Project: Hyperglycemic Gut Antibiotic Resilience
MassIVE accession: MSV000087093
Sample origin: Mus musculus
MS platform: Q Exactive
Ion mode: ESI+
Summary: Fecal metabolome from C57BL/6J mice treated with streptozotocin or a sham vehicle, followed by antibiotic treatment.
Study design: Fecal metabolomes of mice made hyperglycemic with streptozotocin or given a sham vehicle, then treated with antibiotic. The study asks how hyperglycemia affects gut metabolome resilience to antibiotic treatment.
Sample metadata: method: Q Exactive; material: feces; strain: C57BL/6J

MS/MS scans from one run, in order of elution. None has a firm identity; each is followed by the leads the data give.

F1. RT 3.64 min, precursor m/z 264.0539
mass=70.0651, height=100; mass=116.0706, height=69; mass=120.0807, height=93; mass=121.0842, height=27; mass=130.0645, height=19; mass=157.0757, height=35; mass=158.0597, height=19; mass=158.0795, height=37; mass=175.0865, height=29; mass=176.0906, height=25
Low-mass fragments fit 157.0757 C10H9N2+, 130.0645 C9H8N+, 120.0807 C8H10N+, 116.0706 C5H10NO2+, 70.0651 C4H8N+. Formula candidates: C12H11ClN3O2+, score 0.09. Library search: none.

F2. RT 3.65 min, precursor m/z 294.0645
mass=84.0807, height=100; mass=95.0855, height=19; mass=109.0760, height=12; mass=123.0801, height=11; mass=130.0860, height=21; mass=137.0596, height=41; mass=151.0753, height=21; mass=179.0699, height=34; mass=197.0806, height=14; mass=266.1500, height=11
Low-mass fragments fit 130.0860 C6H12NO2+, 109.0760 C6H9N2+, 95.0855 C7H11+, 84.0807 C5H10N+. Formula candidates: C10H16NO7S+, score 0.21. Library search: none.

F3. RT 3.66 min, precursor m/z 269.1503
mass=70.0651, height=14 = C4H8N+ (loss of C9H13NO4); mass=84.0807, height=100 = C5H10N+ (loss of C8H11NO4); mass=115.0865, height=17 = C5H11N2O+ (loss of C8H10O3); mass=126.0913, height=13 = C7H12NO+ (loss of C6H9NO3); mass=164.1068, height=29 = C10H14NO+ (loss of C3H7NO3); mass=181.1333, height=23 = C10H17N2O+ (loss of C3H4O3); mass=223.1439, height=24 = C12H19N2O2+ (loss of CH2O2); mass=227.1385, height=11 = C11H19N2O3+ (loss of C2H2O); mass=251.1400, height=15 = C13H19N2O3+ (loss of H2O); mass=269.1507, height=51 = C13H21N2O4+ precursor
Ion C13H21N2O4+, likely [M+H]+ of C13H20N2O4; structure open. Estimated probability 0.76.
Structure candidates for C13H20N2O4 [M+H]+, most likely first: 0.11 C#CCCC(=O)NCCCCC(NC(C)=O)C(=O)O (in silico) | 0.07 CC(=O)NC(CCCCNCc1ccco1)C(=O)O | 0.82 other

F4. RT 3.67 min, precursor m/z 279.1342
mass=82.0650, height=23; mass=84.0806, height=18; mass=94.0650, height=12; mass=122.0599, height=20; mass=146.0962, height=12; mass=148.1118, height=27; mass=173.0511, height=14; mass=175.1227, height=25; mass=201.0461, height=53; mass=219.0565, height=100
Best ion formula, uncertain: C14H19N2O4+. This scan alone may not settle the call.

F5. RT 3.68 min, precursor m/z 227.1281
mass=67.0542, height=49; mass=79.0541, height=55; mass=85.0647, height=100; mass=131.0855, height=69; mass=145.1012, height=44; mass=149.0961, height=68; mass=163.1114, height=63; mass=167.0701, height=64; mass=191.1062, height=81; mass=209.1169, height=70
Precursor loses H2O to 209.1169, 2 H2O to 191.1062, CH2O2 + H2O to 163.1114. Low-mass fragments fit 149.0961 C10H13O+, 85.0647 C5H9O+, 79.0541 C6H7+, 67.0542 C5H7+. No confident formula. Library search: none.

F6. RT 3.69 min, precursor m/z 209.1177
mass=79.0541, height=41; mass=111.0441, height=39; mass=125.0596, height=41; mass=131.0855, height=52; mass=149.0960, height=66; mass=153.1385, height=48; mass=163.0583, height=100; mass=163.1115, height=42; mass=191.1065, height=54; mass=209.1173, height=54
Precursor loses H2O to 191.1065, CH2O2 to 163.1115, C2H4O2 to 149.0960. Low-mass fragments fit 163.1115 C11H15O+, 149.0960 C10H13O+, 131.0855 C10H11+, 125.0596 C7H9O2+, 111.0441 C6H7O2+, 79.0541 C6H7+. No confident formula. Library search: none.

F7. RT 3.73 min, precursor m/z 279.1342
mass=82.0650, height=59 = C5H8N+ (loss of C9H11NO4); mass=84.0807, height=56 = C5H10N+ (loss of C9H9NO4); mass=94.0651, height=33 = C6H8N+ (loss of C8H11NO4); mass=122.0599, height=47 = C7H8NO+ (loss of C7H11NO3); mass=134.0964, height=31 = C9H12N+ (loss of C5H7NO4); mass=148.1119, height=100 = C10H14N+ (loss of C4H5NO4); mass=175.1228, height=73 = C11H15N2+ (loss of C3H4O4); mass=192.1017, height=31 = C11H14NO2+ (loss of C3H5NO2); mass=201.0462, height=66; mass=219.0567, height=99
Best ion formula, uncertain: C14H19N2O4+. Another ion of the same compound would help confirm this. Estimated probability 0.79.

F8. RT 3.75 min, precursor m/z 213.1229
mass=70.0651, height=100 = C4H8N+ (loss of C6H9NO3); mass=84.0807, height=2; mass=88.0757, height=2; mass=93.0699, height=2; mass=116.0706, height=19 = C5H10NO2+ (loss of C5H7NO); mass=141.0659, height=2; mass=149.0961, height=2; mass=153.0548, height=3; mass=213.1234, height=26 = C10H17N2O3+ precursor
Tentatively Pro-Pro, O=C(O)C1CCCN1C(=O)C1CCCN1 or a related isomer (C10H16N2O3, [M+H]+). Estimated probability 0.57.
Structure candidates for C10H16N2O3 [M+H]+, most likely first: 0.57 Pro-Pro, O=C(O)C1CCCN1C(=O)C1CCCN1 | 0.43 other

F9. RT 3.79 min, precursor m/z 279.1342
mass=82.0650, height=22 = C5H8N+ (loss of C9H11NO4); mass=84.0807, height=36 = C5H10N+ (loss of C9H9NO4); mass=108.0443, height=17 = C6H6NO+ (loss of C8H13NO3); mass=120.0807, height=17 = C8H10N+ (loss of C6H9NO4); mass=122.0600, height=17 = C7H8NO+ (loss of C7H11NO3); mass=148.1119, height=63 = C10H14N+ (loss of C4H5NO4); mass=175.1229, height=26 = C11H15N2+ (loss of C3H4O4); mass=192.1016, height=30 = C11H14NO2+ (loss of C3H5NO2); mass=201.0462, height=61; mass=219.0566, height=100
Best ion formula, uncertain: C14H19N2O4+. Another ion of the same compound would help confirm this. Estimated probability 0.81.

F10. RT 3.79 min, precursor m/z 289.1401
mass=70.0287, height=23 = C3H4NO+; mass=83.0490, height=7 = C5H7O+; mass=86.0963, height=100 = C5H12N+; mass=88.0392, height=27 = C3H6NO2+; mass=130.0501, height=6 = C5H8NO3+ (loss of C7H13NO3); mass=132.1018, height=29 = C6H14NO2+ (loss of C6H7NO4); mass=155.1176, height=6 = C8H15N2O+ (loss of C4H6O5); mass=158.0448, height=11 = C6H8NO4+ (loss of C6H13NO2); mass=201.1234, height=13 = C9H17N2O3+ (loss of C3H4O3); mass=247.1284, height=9 = C10H19N2O5+ (loss of C2H2O)
Ion C12H21N2O6+, likely [M+H]+ of C12H20N2O6; structure open. Estimated probability 0.90.

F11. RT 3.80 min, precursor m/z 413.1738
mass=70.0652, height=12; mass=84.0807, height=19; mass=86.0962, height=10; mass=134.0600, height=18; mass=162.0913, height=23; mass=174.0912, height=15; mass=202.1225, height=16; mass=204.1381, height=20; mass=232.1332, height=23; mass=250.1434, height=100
Formula candidates: C19H29N2O6S+, score 0.60; C22H26ClN4O2+, score 0.14. The first would be C19H28N2O6S as [M+H]+. Under C19H29N2O6S+: assigned ions: 250.1434 C14H20NO3+, 232.1332 C14H18NO2+, 204.1381 C13H18NO+, 202.1225 C13H16NO+, 174.0912 C11H12NO+, 162.0913 C10H12NO+, 134.0600 C8H8NO+, 86.0962 C5H12N+, 84.0807 C5H10N+, 70.0652 C4H8N+. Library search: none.

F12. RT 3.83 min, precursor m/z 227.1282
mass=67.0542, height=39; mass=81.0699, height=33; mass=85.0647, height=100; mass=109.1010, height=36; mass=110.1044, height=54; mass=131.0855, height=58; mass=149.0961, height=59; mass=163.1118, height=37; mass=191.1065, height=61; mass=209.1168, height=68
Precursor loses H2O to 209.1168, 2 H2O to 191.1065, CH2O2 + H2O to 163.1118, C6H10O4 to 81.0699. Low-mass fragments fit 163.1118 C11H15O+, 149.0961 C10H13O+, 109.1010 C8H13+, 85.0647 C5H9O+, 81.0699 C6H9+, 67.0542 C5H7+. No confident formula. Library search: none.

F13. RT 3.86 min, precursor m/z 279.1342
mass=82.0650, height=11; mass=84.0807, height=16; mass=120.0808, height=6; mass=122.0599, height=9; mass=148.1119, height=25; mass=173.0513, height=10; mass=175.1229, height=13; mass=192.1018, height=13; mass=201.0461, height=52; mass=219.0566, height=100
Best ion formula, uncertain: C14H19N2O4+. Another ion of the same compound would help confirm this.

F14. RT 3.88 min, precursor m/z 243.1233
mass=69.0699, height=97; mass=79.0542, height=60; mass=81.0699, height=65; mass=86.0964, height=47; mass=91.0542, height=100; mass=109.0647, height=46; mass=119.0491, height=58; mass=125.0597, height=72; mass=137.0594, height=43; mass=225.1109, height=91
Precursor loses C6H10O5 to 81.0699. Low-mass fragments fit 125.0597 C7H9O2+, 109.0647 C7H9O+, 91.0542 C7H7+, 86.0964 C5H12N+, 81.0699 C6H9+, 79.0542 C6H7+, 69.0699 C5H9+. No confident formula. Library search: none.

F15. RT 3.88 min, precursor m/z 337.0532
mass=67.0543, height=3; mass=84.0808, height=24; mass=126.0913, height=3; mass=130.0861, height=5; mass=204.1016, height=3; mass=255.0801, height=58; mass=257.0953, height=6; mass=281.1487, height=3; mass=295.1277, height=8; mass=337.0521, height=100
Precursor loses SO3 to 257.0953. Low-mass fragments fit 130.0861 C6H12NO2+, 126.0913 C7H12NO+, 84.0808 C5H10N+. No confident formula. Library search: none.

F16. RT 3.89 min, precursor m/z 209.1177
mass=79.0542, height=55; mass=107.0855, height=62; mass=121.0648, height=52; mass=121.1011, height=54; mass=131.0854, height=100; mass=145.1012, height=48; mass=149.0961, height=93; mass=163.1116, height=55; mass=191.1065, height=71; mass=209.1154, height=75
Precursor loses H2O to 191.1065, CH2O2 to 163.1116, C2H4O2 to 149.0961, CH2O2 + H2O to 145.1012. Low-mass fragments fit 163.1116 C11H15O+, 149.0961 C10H13O+, 145.1012 C11H13+, 131.0854 C10H11+, 121.1011 C9H13+, 121.0648 C8H9O+, 107.0855 C8H11+, 79.0542 C6H7+. No confident formula. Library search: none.

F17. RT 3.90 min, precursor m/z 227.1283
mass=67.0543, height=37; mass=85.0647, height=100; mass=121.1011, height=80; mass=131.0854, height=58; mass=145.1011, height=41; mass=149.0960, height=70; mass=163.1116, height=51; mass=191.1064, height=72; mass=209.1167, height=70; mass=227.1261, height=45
Precursor loses H2O to 209.1167, 2 H2O to 191.1064, CH2O2 + H2O to 163.1116. Low-mass fragments fit 163.1116 C11H15O+, 149.0960 C10H13O+, 121.1011 C9H13+, 85.0647 C5H9O+, 67.0543 C5H7+. No confident formula. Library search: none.

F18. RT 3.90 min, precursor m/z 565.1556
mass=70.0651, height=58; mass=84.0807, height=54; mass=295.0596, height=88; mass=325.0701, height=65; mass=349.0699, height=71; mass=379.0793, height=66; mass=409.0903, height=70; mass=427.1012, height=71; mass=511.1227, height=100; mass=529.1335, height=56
Precursor loses 2 H2O to 529.1335, 3 H2O to 511.1227. Low-mass fragments fit 84.0807 C5H10N+, 70.0651 C4H8N+. No confident formula. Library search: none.

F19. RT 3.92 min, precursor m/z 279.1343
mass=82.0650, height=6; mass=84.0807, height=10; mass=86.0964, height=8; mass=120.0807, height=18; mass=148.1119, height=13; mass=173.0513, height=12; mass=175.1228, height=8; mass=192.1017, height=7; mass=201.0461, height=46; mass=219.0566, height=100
Best ion formula, uncertain: C14H19N2O4+. Another ion of the same compound would help confirm this.

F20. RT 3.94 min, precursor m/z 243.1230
mass=91.0541, height=43 = C7H7+ (loss of C5H12O5); mass=119.0855, height=100 = C9H11+ (loss of C3H8O5); mass=137.0960, height=30 = C9H13O+ (loss of C3H6O4); mass=160.1120, height=38; mass=161.0959, height=28 = C11H13O+ (loss of CH6O4); mass=165.0908, height=40 = C10H13O2+ (loss of C2H6O3); mass=179.1064, height=69 = C11H15O2+ (loss of CH2O2 + H2O); mass=187.1227, height=49; mass=215.1176, height=46; mass=225.1115, height=26 = C12H17O4+ (loss of H2O)
Best ion formula, uncertain: C12H19O5+. Estimated probability 0.59.

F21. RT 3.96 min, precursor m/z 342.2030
mass=70.0651, height=23 = C4H8N+; mass=84.0807, height=26 = C5H10N+; mass=134.0963, height=100 = C9H12N+; mass=146.0966, height=11 = C10H12N+ (loss of C6H16N2O5); mass=192.1017, height=60 = C11H14NO2+ (loss of C5H14N2O3); mass=197.1283, height=17 = C10H17N2O2+ (loss of C6H11NO3); mass=239.1386, height=32 = C12H19N2O3+ (loss of C4H9NO2); mass=255.1341, height=9 = C12H19N2O4+ (loss of C4H9NO); mass=279.1335, height=18 = C14H19N2O4+ (loss of C2H9NO); mass=297.1440, height=81 = C14H21N2O5+ (loss of C2H7N)
Ion C16H28N3O5+, likely [M+H]+ of C16H27N3O5; structure open. This scan alone may not settle the call. Estimated probability 0.88.

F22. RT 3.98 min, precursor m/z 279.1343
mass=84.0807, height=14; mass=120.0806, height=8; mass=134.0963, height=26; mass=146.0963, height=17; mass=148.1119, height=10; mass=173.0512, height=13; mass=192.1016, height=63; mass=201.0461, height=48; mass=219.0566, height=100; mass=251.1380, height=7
The ion is C14H19N2O4+. Another ion of the same compound would help confirm this.

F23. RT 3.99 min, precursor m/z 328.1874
mass=70.0651, height=54 = C4H8N+; mass=72.0807, height=16 = C4H10N+; mass=84.0808, height=14 = C5H10N+; mass=86.0964, height=21 = C5H12N+; mass=115.0501, height=48 = C4H7N2O2+; mass=138.0910, height=15 = C8H12NO+ (loss of C7H14N2O4); mass=155.1177, height=58 = C8H15N2O+ (loss of C7H11NO4); mass=183.1127, height=100 = C9H15N2O2+ (loss of C6H11NO3); mass=211.1073, height=17 = C10H15N2O3+ (loss of C5H11NO2); mass=282.1804, height=49 = C14H24N3O3+ (loss of CH2O2)
Best ion formula, uncertain: C15H26N3O5+. Estimated probability 0.77.

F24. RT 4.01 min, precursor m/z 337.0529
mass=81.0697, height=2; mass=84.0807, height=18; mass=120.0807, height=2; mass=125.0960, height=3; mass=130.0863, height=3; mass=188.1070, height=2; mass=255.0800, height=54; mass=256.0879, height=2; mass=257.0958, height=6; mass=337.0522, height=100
Precursor loses SO3 to 257.0958. Low-mass fragments fit 130.0863 C6H12NO2+, 125.0960 C8H13O+, 84.0807 C5H10N+. No confident formula. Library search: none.

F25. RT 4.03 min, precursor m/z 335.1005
mass=67.0544, height=13 = C5H7+; mass=70.0651, height=21 = C4H8N+; mass=72.0555, height=16; mass=84.0807, height=72 = C5H10N+; mass=142.1224, height=25 = C8H16NO+ (loss of C6H4KNO4); mass=143.0852, height=12 = C11H11+ (loss of C3H9KN2O5); mass=148.0756, height=12 = C9H10NO+ (loss of C5H10KNO4); mass=194.0811, height=12 = C10H12NO3+ (loss of C4H8KNO2); mass=255.0646, height=22 = C13H14KNO2+•; mass=335.0991, height=100 = C14H20KN2O5+ precursor
Best ion formula, uncertain: C14H20KN2O5+. Another ion of the same compound would help confirm this. Estimated probability 0.54.

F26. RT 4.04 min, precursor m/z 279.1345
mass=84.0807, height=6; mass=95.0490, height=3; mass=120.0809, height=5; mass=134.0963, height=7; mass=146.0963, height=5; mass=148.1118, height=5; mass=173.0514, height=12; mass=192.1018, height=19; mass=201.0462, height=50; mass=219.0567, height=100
Best ion formula, uncertain: C14H19N2O4+. Another ion of the same compound would help confirm this.

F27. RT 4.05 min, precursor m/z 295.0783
mass=58.9952, height=38 = C2H3S+; mass=84.0806, height=11 = C5H10N+; mass=86.0059, height=6 = C3H4NS+; mass=86.9898, height=20 = C3H3OS+; mass=108.0113, height=30 = C2H6NO2S+ (loss of C8H13NO2S); mass=126.0219, height=71 = C2H8NO3S+ (loss of C8H11NOS); mass=142.0684, height=18 = C7H12NS+ (loss of C3H7NO4S); mass=193.9949, height=6; mass=212.0043, height=45 = C5H10NO4S2+ (loss of C5H9N); mass=295.0777, height=100 = C10H19N2O4S2+ precursor
Ion C10H19N2O4S2+, likely [M+H]+ of C10H18N2O4S2; structure open. Estimated probability 0.77.
Structure candidates for C10H18N2O4S2 [M+H]+, most likely first: 0.48 CCC(C)C1=NC(C(=O)NCCS(=O)(=O)O)CS1 | 0.52 other

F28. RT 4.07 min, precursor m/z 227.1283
mass=81.0699, height=33 = C6H9+ (loss of C6H10O4); mass=105.0699, height=37 = C8H9+ (loss of C4H10O4); mass=107.0855, height=47 = C8H11+ (loss of C4H8O4); mass=121.1010, height=52 = C9H13+ (loss of C3H6O4); mass=131.0855, height=41 = C10H11+ (loss of C2H8O4); mass=145.1009, height=39 = C11H13+ (loss of CH6O4); mass=149.0960, height=100 = C10H13O+ (loss of C2H6O3); mass=167.1065, height=76 = C10H15O2+ (loss of C2H4O2); mass=191.1070, height=44 = C12H15O2+ (loss of 2 H2O); mass=209.1168, height=37 = C12H17O3+ (loss of H2O)
Ion C12H19O4+, likely [M+H]+ of C12H18O4; structure open. Estimated probability 0.83.

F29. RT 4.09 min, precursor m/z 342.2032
mass=70.0651, height=53 = C4H8N+; mass=84.0807, height=36 = C5H10N+; mass=86.0962, height=31 = C5H12N+; mass=107.0490, height=22 = C7H7O+; mass=116.0704, height=18 = C5H10NO2+; mass=134.0963, height=100 = C9H12N+; mass=192.1016, height=63 = C11H14NO2+ (loss of C5H14N2O3); mass=197.1283, height=21 = C10H17N2O2+ (loss of C6H11NO3); mass=239.1386, height=30 = C12H19N2O3+ (loss of C4H9NO2); mass=297.1442, height=91 = C14H21N2O5+ (loss of C2H7N)
Ion C16H28N3O5+, likely [M+H]+ of C16H27N3O5; structure open. This scan alone may not settle the call. Estimated probability 0.89.

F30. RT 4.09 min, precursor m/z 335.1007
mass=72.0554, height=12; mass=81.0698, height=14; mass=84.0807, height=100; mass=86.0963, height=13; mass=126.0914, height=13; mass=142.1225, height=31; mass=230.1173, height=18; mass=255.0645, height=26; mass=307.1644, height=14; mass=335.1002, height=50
Low-mass fragments fit 142.1225 C8H16NO+, 126.0914 C7H12NO+, 86.0963 C5H12N+, 84.0807 C5H10N+, 81.0698 C6H9+, 72.0554 C2H6N3+. Formula candidates: C12H20N2O7P+, score 0.17. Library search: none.
